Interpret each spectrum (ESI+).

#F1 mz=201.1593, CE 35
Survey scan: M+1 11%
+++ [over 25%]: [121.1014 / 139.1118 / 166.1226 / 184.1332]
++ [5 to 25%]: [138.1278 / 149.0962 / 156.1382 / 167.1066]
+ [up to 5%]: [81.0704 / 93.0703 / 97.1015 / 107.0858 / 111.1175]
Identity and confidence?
[M+H]+ of C10H20N2O2; best candidate, uncertain: decanediamide, NC(=O)CCCCCCCCC(N)=O. Class: Fatty Acyls. Confidence 0.63. RT = 120 s.
Possible structures for C10H20N2O2 [M+H]+ (probability): 63% decanediamide, NC(=O)CCCCCCCCC(N)=O; 3% 2-methylnonanediamide, CC(CCCCCCC(N)=O)C(N)=O; 34% other

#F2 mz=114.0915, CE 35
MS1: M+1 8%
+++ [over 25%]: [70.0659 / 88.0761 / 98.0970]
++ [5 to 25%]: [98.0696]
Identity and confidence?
Tentative composition C6H12NO+. Possibly formed in the source. RT = 124 s

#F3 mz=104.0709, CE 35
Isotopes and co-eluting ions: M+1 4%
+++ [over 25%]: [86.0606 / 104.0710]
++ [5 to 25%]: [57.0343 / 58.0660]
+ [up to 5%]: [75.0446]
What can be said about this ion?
[M+H]+ of C4H9NO2; a weak lead is 3-aminoisobutanoic acid, CC(CN)C(=O)O or something close to it. Confidence 0.70. RT = 129 s.
Possible structures for C4H9NO2 [M+H]+ (probability): 40% 3-aminoisobutanoic acid, CC(CN)C(=O)O; 60% other

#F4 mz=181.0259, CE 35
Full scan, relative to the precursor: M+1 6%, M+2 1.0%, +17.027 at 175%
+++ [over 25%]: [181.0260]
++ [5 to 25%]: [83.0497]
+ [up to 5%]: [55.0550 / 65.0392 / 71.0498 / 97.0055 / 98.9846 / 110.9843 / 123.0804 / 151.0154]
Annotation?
Likely formula C5H9O5P ([M+H]+, ion C5H10O5P+). Confidence 0.70. RT = 132 s.
Possible structures for C5H9O5P [M+H]+ (probability): 31% O=P12OCC(CO)(CO1)CO2; 6% O=P1(O)OCC2(COC2)CO1 (in silico); 63% other

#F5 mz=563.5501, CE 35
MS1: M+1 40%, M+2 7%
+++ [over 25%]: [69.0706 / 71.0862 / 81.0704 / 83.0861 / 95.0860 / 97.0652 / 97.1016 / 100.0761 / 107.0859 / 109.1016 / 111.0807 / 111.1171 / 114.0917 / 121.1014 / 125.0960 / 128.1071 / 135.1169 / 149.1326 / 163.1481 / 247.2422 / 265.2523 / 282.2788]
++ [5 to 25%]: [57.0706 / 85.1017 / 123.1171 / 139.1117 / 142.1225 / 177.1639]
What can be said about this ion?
Ion formula C36H71N2O2+; adduct and structure open. This scan alone may not settle the call. Confidence 0.98. RT = 135 s

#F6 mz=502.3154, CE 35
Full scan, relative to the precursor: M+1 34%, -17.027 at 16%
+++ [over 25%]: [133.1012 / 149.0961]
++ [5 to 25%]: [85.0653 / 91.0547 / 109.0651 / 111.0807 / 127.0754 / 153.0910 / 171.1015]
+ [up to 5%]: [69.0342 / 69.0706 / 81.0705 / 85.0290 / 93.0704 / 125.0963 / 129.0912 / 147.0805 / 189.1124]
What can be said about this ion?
Likely CCCc1ccc(C2OC(C(O)CO)C3OC(c4ccc(CCC)cc4)OC(CCC)C3O2)cc1 (C29H40O6, [M+NH4]+). Confidence 0.80. RT = 138 s.
Possible structures for C29H40O6 [M+NH4]+ (probability): 80% CCCc1ccc(C2OC(C(O)CO)C3OC(c4ccc(CCC)cc4)OC(CCC)C3O2)cc1; 20% other

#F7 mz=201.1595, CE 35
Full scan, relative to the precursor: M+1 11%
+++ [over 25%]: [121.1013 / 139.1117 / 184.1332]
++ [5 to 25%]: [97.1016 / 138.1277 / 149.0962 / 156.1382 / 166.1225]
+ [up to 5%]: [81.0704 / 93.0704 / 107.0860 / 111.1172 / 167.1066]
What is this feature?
[M+H]+ of C10H20N2O2; best candidate, uncertain: decanediamide, NC(=O)CCCCCCCCC(N)=O. Class: Fatty Acyls. Confidence 0.63. RT = 144 s.
Possible structures for C10H20N2O2 [M+H]+ (probability): 63% decanediamide, NC(=O)CCCCCCCCC(N)=O; 3% 2-methylnonanediamide, CC(CCCCCCC(N)=O)C(N)=O; 34% other

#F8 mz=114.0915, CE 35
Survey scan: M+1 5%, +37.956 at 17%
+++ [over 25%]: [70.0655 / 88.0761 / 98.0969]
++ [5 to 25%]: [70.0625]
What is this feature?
Likely formula C6H11NO ([M+H]+, ion C6H12NO+). Confidence 0.72. RT = 151 s.
Possible structures for C6H11NO [M+H]+ (probability): 26% 2,4,5-trimethyl-2,5-dihydro-1,3-oxazole, CC1=NC(C)OC1C; 74% other

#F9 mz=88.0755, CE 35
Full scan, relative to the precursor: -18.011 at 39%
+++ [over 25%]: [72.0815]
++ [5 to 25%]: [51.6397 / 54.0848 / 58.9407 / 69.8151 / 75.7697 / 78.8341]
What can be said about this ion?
Ion formula C4H10NO+; adduct and structure open. This scan alone may not settle the call. RT = 151 s

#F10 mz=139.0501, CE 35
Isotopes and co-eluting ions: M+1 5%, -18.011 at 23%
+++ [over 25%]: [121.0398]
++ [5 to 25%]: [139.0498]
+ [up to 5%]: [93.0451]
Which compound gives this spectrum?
[M+H]+ of C6H6N2O2; probably Urocanic acid, O=C(O)C=Cc1cnc[nH]1 or a near isomer. Confidence 0.74. RT = 157 s.
Possible structures for C6H6N2O2 [M+H]+ (probability): 39% Urocanic acid, O=C(O)C=Cc1cnc[nH]1; 61% other

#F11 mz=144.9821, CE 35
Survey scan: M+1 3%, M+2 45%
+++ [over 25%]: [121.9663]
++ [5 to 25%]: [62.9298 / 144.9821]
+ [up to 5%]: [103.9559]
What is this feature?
Likely inorganic or metal-containing ion. This scan alone may not settle the call. Confidence 0.77. RT = 160 s

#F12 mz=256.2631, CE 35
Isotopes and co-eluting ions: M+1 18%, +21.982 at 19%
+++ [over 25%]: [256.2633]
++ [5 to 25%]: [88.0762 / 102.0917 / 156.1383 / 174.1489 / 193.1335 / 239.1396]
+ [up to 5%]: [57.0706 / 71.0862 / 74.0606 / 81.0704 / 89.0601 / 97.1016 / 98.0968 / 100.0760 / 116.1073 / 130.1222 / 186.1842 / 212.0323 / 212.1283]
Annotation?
[M+H]+ of C16H33NO; probably Palmitamide, CCCCCCCCCCCCCCCC(N)=O or a near isomer. RT = 164 s

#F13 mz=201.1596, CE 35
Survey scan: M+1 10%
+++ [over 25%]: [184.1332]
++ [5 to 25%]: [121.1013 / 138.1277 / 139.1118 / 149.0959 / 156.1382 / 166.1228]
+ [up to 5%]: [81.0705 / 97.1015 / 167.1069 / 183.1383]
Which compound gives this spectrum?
[M+H]+ of C10H20N2O2; best candidate, uncertain: decanediamide, NC(=O)CCCCCCCCC(N)=O. Confidence 0.63. RT = 166 s.
Possible structures for C10H20N2O2 [M+H]+ (probability): 63% decanediamide, NC(=O)CCCCCCCCC(N)=O; 3% 2-methylnonanediamide, CC(CCCCCCC(N)=O)C(N)=O; 34% other

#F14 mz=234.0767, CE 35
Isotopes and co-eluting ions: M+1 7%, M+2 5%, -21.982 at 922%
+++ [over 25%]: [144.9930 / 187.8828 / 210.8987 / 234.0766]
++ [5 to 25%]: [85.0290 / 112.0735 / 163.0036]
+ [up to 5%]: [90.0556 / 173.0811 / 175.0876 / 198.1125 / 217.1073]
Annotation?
Likely formula C7H17NO4S ([M+Na]+, ion C7H17NNaO4S+). Class: Organic sulfonic acids and derivatives. Confidence 0.85. RT = 167 s.
Possible structures for C7H17NO4S [M+Na]+ (probability): 32% C[N+](C)(CCO)CCCS(=O)(=O)[O-]; 68% other

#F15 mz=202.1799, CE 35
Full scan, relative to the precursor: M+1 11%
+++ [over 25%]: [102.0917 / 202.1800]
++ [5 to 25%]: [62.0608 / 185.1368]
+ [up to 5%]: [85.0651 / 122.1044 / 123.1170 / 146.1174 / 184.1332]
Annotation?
Likely 4-Hydroxy-1-(2-hydroxyethyl)-2,2,6,6-tetramethylpiperidine, CC1(C)CC(O)CC(C)(C)N1CCO (C11H23NO2, [M+H]+). Class: Piperidines. Confidence 0.77. RT = 170 s.
Possible structures for C11H23NO2 [M+H]+ (probability): 77% 4-Hydroxy-1-(2-hydroxyethyl)-2,2,6,6-tetramethylpiperidine, CC1(C)CC(O)CC(C)(C)N1CCO; 4% 1-(2-hydroxyethyl)-2,2,5,6-tetramethylpiperidin-4-ol, CC1C(O)CC(C)(C)N(CCO)C1C; 4% 1-(2-hydroxyethyl)-2,2,5,5-tetramethylpiperidin-4-ol, CC1(C)CN(CCO)C(C)(C)CC1O; 15% other

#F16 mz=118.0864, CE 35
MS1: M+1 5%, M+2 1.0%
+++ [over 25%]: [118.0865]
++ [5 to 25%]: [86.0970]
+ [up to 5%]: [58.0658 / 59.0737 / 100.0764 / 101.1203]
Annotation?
Ion formula C5H12NO2+; adduct and structure open. RT = 173 s

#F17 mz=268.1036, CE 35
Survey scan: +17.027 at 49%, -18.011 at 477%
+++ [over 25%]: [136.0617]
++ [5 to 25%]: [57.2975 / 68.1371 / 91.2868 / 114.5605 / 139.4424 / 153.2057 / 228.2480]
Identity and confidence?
Ion formula C10H14N5O4+; adduct and structure open. This scan alone may not settle the call. Confidence 0.97. RT = 173 s.
Possible structures for C10H13N5O4 [M+H]+ (probability): 25% Adenosine, Nc1ncnc2c1ncn2C1OC(CO)C(O)C1O; 6% 2-(hydroxymethyl)-5-(2-imino-1H-purin-9-yl)oxolane-3,4-diol, N=c1nc2c(c[nH]1)ncn2C1OC(CO)C(O)C1O; 3% 2-(6-aminopurin-9-yl)oxane-3,4,5-triol, Nc1ncnc2c1ncn2C1OCC(O)C(O)C1O; 66% other

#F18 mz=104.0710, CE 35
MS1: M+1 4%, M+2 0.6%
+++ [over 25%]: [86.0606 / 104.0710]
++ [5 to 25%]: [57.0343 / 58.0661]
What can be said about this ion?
[M+H]+ of C4H9NO2; a weak lead is 3-aminoisobutanoic acid, CC(CN)C(=O)O or something close to it. Confidence 0.70. RT = 176 s.
Possible structures for C4H9NO2 [M+H]+ (probability): 40% 3-aminoisobutanoic acid, CC(CN)C(=O)O; 60% other

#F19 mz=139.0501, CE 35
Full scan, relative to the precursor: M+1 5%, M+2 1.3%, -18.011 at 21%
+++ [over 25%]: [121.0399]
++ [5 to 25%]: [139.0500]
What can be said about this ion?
Likely formula C6H6N2O2 ([M+H]+, ion C6H7N2O2+). Confidence 0.83. RT = 179 s.
Possible structures for C6H6N2O2 [M+H]+ (probability): 38% Urocanic acid, O=C(O)C=Cc1cnc[nH]1; 11% 2-aminonicotinic acid, Nc1ncccc1C(=O)O; 6% 4-aminonicotinic acid, Nc1ccncc1C(=O)O; 45% other

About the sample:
Source: Mus musculus
Mass spectrometer: Thermo Q Exactive Orbitrap
Preparation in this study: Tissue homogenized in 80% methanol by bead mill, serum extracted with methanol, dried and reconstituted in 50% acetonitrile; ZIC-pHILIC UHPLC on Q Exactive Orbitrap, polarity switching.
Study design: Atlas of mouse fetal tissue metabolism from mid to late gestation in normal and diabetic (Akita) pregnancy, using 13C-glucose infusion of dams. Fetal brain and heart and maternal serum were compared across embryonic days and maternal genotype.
Treatment: 13C-glucose infusion of dam for 3 hours
Health: diabetic pregnancy (hyperglycemic)
Genotype: Akita diabetic dam
Time: embryonic day 12
Material: fetal heart
Study: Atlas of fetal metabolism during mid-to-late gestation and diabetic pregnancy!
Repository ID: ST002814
